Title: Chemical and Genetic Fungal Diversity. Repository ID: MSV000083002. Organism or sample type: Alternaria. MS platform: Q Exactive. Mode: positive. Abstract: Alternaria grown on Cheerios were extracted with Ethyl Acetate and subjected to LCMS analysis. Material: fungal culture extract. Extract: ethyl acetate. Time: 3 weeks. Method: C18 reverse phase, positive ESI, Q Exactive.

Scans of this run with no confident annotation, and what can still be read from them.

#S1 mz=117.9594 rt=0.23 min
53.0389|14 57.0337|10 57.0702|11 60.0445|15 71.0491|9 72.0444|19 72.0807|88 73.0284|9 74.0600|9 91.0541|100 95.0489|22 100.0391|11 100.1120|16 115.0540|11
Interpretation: Unknown.

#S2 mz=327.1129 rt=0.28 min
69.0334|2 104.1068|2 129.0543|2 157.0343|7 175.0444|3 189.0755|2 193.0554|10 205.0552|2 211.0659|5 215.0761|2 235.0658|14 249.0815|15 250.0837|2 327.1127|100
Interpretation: Fragments with one fitting formula: 104.1068 C5H14NO+, 69.0334 C4H5O+.

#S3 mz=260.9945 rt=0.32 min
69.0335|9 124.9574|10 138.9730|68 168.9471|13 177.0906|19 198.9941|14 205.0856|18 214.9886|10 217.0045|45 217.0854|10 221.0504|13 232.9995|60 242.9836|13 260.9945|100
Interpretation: Mass differences fit H2O to 242.9836, CO to 232.9995, CO2 to 217.0045, CH2O2 to 214.9886.

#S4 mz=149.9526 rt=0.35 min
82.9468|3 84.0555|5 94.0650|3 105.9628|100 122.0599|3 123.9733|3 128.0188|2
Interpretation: Reads as inorganic or metal-containing ion.

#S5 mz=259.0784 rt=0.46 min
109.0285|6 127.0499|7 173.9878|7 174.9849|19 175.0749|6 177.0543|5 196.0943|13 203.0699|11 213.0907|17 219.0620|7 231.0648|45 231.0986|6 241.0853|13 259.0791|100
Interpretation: Ion formula probably C9H16NaO7+. Another ion of the same compound would help confirm this.

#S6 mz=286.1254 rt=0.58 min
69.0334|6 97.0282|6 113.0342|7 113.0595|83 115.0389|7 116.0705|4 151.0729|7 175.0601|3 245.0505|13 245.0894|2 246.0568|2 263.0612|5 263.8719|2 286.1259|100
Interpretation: Fragments with one fitting formula: 116.0705 C5H10NO2+, 115.0389 C5H7O3+, 113.0595 C6H9O2+, 113.0342 C4H5N2O2+, 69.0334 C4H5O+.

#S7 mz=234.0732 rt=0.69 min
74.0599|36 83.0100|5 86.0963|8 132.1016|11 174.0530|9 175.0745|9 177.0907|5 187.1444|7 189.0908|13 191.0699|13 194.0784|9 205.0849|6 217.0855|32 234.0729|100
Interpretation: Ion formula probably C10H13NNaO4+.

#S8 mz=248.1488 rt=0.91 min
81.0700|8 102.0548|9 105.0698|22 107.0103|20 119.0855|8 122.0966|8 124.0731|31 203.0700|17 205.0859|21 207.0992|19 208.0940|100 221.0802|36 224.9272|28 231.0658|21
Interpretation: Fragments with one fitting formula: 122.0966 C8H12N+, 102.0548 C4H8NO2+, 81.0700 C6H9+.
